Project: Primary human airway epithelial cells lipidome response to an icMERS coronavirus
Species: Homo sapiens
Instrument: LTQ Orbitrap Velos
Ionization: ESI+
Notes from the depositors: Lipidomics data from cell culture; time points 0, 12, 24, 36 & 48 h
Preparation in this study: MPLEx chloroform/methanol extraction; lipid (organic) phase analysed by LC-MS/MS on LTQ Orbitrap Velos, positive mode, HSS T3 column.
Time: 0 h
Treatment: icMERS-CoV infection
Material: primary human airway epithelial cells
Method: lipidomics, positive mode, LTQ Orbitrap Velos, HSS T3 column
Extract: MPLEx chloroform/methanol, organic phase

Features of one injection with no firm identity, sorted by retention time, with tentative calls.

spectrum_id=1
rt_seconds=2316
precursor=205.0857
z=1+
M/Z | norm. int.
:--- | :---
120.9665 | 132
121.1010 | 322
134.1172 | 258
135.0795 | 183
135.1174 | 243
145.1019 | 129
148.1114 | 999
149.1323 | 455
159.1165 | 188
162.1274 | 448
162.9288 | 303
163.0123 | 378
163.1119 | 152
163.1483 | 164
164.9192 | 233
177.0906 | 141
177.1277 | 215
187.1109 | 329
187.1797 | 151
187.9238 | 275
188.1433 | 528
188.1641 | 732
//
Best ion formula, uncertain: C12H13O3+. The call may need more than this one scan.

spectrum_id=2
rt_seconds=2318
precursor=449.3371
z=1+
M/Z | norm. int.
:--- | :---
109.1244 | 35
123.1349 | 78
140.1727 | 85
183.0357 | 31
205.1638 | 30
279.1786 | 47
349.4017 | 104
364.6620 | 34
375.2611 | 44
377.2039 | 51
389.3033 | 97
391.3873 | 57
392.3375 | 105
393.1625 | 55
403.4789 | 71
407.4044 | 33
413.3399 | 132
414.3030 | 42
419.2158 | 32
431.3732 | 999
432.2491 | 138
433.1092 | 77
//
Best ion formula, uncertain: C26H45N2O4+. This scan alone may not settle the call. Some main peaks are unassigned, so the spectrum may be mixed.

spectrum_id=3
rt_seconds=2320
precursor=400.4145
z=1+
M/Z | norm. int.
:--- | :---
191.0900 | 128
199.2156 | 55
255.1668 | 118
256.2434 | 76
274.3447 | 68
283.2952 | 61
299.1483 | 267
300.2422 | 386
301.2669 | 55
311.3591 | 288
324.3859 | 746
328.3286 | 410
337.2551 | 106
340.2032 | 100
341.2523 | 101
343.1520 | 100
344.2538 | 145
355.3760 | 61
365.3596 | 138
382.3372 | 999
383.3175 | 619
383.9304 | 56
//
Best ion formula, uncertain: C25H54NO2+.

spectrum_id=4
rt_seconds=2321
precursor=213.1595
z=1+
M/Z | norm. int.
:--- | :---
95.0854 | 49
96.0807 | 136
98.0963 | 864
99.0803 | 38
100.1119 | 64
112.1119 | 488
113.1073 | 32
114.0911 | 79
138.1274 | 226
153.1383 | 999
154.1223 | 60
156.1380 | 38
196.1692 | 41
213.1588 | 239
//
Likely formula C11H20N2O2 ([M+H]+, ion C11H21N2O2+).
Annotated peaks: 95.0854 = C7H11+ | 96.0807 = C6H10N+ | 98.0963 = C6H12N+ | 100.1119 = C6H14N+ | 112.1119 = C7H14N+ | 114.0911 = C6H12NO+ (loss of C5H9NO) | 138.1274 = C9H16N+ (loss of C2H5NO2) | 153.1383 = C9H17N2+ (loss of C2H4O2) | 154.1223 = C9H16NO+ (loss of C2H5NO) | 213.1588 = C11H21N2O2+ precursor

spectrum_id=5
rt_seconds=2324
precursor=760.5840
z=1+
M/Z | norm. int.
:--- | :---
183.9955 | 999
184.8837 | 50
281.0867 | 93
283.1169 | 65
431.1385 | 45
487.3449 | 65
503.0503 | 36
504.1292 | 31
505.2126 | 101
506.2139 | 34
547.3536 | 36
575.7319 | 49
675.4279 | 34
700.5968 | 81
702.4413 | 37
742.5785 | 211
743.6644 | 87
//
Best ion formula, uncertain: C42H83NO8P+. This scan alone may not settle the call.

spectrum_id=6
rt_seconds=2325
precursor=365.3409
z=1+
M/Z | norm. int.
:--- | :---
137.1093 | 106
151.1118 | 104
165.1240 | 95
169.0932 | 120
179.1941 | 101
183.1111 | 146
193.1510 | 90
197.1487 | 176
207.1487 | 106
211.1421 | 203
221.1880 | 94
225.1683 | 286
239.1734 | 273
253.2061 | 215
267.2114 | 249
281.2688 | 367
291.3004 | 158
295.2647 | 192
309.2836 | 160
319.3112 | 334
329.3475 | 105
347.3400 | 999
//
The ion is C24H45O2+. This scan alone may not settle the call. Some main peaks are unassigned, so the spectrum may be mixed.

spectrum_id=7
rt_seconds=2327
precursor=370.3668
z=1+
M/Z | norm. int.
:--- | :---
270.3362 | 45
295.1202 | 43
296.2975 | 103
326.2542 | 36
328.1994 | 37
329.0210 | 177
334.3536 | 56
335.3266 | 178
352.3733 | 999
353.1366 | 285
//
Best ion formula, uncertain: C23H48NO2+. Some main peaks are unassigned, so the spectrum may be mixed.

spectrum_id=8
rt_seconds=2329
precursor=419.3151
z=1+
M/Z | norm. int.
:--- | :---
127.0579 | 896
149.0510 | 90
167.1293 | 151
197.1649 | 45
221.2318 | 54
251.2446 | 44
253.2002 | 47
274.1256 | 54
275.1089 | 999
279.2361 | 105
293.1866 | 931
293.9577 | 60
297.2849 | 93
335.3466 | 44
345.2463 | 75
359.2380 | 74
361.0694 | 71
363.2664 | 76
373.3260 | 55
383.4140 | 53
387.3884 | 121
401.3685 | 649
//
The ion is C26H43O4+. This scan alone may not settle the call. Some main peaks are unassigned, so the spectrum may be mixed.

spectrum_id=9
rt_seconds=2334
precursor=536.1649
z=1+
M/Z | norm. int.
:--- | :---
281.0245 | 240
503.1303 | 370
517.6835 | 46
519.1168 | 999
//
Reads as siloxane background ion. This scan alone may not settle the call.

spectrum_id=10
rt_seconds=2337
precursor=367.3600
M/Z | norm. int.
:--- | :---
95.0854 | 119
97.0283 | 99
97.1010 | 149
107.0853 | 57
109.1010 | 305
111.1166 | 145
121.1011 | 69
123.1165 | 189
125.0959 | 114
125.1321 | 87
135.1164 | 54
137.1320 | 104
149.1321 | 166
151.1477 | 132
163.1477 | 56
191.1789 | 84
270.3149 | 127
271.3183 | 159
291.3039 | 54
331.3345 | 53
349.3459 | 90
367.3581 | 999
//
By mass alone: 163.1477 C12H19+, 151.1477 C11H19+, 149.1321 C11H17+, 137.1320 C10H17+, 135.1164 C10H15+, 125.1321 C9H17+, 125.0959 C8H13O+, 123.1165 C9H15+, 121.1011 C9H13+, 111.1166 C8H15+, 109.1010 C8H13+, 107.0853 C8H11+, 97.1010 C7H13+, 97.0283 C5H5O2+, 95.0854 C7H11+. No formula scored well. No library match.

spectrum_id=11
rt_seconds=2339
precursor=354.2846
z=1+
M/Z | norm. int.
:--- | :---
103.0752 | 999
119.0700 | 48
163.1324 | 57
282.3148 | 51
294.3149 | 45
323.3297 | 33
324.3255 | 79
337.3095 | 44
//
Best ion formula, uncertain: C17H40NO6+.
Annotated peaks: 103.0752 = C5H11O2+ | 119.0700 = C5H11O3+ | 163.1324 = C8H19O3+
Chance of each structure for C17H36O6 [M+NH4]+: CCCCOCCOCCOCOCCOCCOCCCC 0.30 | not listed 0.70

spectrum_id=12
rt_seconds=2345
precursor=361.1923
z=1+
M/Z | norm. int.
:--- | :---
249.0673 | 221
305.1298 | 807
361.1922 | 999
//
Best ion formula, uncertain: C21H30O3P+.
Annotated peaks: 249.0673 = C13H14O3P+ | 305.1298 = C17H22O3P+ (loss of C4H8) | 361.1922 = C21H30O3P+ precursor
Chance of each structure for C21H29O3P [M+H]+: CC(C)(C)c1ccc(OP(C)(=O)Oc2ccc(C(C)(C)C)cc2)cc1 0.16 | CC(C)(C)c1ccccc1OP(C)(=O)Oc1ccccc1C(C)(C)C (in silico) 0.03 | not listed 0.81

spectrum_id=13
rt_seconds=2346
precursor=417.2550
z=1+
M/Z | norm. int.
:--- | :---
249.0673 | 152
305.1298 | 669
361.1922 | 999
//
Likely formula C25H37O3P ([M+H]+, ion C25H38O3P+).
Annotated peaks: 249.0673 = C13H14O3P+ | 305.1298 = C17H22O3P+ | 361.1922 = C21H30O3P+ (loss of C4H8)
Chance of each structure for C25H37O3P [M+H]+: CC(C)(C)c1ccc(OP(C)(=O)Oc2ccc(C(C)(C)C)cc2C(C)(C)C)cc1 (in silico) 0.08 | Cc1ccc(OP(O)Oc2ccc(C(C)(C)C)cc2C(C)(C)C)c(C(C)(C)C)c1 0.05 | Cc1cc(C(C)(C)C)ccc1OP(O)Oc1ccc(C(C)(C)C)cc1C(C)(C)C 0.04 | not listed 0.83

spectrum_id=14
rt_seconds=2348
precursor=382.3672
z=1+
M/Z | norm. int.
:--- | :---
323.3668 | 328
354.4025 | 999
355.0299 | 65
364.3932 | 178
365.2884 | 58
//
Best ion formula, uncertain: C24H48NO2+. Some main peaks are unassigned, so the spectrum may be mixed.

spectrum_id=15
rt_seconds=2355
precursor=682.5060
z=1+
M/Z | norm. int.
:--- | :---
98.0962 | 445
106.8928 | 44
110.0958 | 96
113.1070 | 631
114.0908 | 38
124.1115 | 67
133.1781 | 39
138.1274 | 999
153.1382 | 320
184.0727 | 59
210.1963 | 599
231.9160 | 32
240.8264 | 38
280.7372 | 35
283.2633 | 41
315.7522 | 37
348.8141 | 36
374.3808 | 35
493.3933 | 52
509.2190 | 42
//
By mass alone: 153.1382 C9H17N2+, 138.1274 C9H16N+, 124.1115 C8H14N+, 113.1070 C6H13N2+, 110.0958 C7H12N+, 98.0962 C6H12N+. No formula scored well. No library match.
